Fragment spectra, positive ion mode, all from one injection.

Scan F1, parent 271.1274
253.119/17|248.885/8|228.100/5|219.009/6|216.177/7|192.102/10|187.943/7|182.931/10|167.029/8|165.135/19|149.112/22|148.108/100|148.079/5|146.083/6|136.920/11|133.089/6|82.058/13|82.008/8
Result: Formula candidates: C12H19N2O5+ (37% of fragment height). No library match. Retention time: 1.2 min.

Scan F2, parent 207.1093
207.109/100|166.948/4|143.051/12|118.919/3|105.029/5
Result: Composition C9H16N2NaO2+; not identified further. This ion alone may not settle the call. Retention time: 1.3 min.

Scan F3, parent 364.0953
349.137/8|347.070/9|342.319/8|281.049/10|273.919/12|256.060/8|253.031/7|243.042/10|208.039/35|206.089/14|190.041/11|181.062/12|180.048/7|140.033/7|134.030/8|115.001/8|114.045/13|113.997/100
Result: Composition C16H18N3O5S+; not identified further. Some main peaks are unassigned, so the spectrum may be mixed. Retention time: 1.4 min.

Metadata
Source: Homo sapiens
Acquired on: maXis
Sample: clinical group: healthy; material: urine
Study: DrugMetabolism
Repository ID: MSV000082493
